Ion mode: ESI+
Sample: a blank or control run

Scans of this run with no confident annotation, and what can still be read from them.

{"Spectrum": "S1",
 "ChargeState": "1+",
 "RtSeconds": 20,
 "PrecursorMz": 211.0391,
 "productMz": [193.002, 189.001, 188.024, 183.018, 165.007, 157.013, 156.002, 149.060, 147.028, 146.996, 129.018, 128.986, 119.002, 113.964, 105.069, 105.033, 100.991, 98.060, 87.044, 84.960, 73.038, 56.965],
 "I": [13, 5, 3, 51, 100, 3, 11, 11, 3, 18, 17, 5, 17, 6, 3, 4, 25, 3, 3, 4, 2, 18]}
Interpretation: Reads as calcium adduct ion (CaC7H11N2O3+).

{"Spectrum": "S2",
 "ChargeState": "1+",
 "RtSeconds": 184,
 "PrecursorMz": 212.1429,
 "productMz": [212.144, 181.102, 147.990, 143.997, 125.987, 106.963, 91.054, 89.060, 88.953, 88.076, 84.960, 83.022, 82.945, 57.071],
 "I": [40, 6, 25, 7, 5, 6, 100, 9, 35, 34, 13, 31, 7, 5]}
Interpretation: Ion formula C15H18N+; adduct and structure open. This scan alone may not settle the call.

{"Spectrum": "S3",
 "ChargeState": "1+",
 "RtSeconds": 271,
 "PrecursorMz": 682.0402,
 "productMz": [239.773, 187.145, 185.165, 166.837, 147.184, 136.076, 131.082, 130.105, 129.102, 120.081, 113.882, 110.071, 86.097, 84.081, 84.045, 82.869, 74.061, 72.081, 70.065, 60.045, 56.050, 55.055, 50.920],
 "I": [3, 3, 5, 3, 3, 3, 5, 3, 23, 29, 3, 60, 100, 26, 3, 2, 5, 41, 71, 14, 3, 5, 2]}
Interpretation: Unknown.

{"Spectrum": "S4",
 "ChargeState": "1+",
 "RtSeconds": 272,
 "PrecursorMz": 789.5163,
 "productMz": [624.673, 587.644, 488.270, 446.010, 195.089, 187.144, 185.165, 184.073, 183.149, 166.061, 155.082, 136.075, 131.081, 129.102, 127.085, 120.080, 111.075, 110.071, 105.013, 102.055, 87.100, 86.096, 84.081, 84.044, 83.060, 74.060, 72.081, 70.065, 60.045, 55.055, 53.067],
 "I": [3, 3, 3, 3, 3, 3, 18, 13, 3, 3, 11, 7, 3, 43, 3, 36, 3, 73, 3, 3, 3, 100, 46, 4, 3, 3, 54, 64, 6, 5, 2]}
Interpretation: No annotation.

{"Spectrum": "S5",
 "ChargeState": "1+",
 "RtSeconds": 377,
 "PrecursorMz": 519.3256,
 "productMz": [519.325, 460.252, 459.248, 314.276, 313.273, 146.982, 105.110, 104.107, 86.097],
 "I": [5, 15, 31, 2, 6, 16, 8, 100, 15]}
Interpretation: Tentatively the lipid LPC 16:0 (C24H50NO7P, [M+Na]+). The selected precursor is its M+1 isotope peak.

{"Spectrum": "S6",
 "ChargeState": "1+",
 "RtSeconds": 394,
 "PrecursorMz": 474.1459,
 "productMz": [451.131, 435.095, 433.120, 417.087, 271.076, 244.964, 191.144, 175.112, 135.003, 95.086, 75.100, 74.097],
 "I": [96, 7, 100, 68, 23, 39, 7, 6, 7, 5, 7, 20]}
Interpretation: No annotation.

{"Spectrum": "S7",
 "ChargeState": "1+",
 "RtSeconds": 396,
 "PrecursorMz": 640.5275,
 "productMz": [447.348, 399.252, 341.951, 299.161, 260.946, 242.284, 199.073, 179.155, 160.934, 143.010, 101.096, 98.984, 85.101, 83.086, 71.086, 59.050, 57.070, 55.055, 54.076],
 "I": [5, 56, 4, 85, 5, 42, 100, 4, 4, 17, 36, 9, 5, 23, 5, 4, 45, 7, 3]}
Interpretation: Candidate ion formulas, none certain: C34H75NO7P+ (87% of fragment height).

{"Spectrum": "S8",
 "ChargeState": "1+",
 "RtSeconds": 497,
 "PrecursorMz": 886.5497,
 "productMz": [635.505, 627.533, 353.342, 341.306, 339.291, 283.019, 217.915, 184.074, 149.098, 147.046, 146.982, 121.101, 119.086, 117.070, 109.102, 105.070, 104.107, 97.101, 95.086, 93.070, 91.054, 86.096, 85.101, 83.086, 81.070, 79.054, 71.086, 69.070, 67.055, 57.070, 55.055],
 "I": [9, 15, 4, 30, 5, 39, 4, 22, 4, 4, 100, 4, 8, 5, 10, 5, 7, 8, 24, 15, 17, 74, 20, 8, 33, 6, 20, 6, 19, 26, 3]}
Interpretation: Unassigned.

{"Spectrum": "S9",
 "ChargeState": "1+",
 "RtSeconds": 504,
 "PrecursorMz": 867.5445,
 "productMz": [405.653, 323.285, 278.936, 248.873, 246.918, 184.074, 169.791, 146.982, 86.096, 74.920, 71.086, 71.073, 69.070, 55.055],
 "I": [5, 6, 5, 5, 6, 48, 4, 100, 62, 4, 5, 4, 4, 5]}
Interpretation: Not annotated.

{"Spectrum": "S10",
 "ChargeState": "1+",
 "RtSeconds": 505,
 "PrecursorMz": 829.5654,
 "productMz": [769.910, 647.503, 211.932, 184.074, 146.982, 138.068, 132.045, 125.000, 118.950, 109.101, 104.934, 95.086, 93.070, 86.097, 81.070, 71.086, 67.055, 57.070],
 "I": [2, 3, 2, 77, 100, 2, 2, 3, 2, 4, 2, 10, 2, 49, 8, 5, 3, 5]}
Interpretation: Not annotated.

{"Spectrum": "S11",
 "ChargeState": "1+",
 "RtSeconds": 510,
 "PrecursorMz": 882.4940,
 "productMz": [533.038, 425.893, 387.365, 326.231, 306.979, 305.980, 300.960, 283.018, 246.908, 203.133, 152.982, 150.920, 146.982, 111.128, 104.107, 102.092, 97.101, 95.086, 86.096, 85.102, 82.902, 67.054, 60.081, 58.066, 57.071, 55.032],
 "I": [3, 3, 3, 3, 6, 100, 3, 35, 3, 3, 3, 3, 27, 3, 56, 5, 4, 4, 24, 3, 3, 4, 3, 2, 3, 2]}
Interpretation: No annotation.

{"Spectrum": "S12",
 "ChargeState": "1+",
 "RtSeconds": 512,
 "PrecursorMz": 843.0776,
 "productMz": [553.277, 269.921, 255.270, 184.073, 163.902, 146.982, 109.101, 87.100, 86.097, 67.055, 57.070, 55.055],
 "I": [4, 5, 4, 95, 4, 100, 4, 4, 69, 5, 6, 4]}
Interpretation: Not annotated.

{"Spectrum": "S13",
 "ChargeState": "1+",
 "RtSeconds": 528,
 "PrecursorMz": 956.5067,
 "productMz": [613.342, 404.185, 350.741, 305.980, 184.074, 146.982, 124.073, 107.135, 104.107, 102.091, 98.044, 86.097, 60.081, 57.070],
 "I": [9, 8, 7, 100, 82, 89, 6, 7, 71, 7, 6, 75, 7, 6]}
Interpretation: Unassigned.

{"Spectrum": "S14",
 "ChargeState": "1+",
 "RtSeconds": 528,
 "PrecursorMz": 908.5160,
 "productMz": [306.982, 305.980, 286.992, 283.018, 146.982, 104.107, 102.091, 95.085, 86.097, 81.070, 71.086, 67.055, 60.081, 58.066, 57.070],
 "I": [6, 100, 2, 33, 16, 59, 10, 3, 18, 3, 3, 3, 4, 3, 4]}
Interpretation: No annotation.

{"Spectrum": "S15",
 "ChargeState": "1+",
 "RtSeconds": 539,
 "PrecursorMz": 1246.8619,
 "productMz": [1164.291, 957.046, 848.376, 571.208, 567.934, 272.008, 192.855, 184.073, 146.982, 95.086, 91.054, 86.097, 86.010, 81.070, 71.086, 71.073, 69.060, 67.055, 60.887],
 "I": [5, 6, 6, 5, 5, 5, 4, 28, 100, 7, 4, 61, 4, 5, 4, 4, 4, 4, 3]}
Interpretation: Unassigned.

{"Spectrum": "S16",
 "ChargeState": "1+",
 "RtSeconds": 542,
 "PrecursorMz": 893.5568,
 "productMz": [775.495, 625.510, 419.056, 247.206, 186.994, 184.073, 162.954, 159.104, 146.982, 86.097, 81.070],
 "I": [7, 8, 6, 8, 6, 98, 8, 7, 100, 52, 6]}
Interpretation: Unknown.
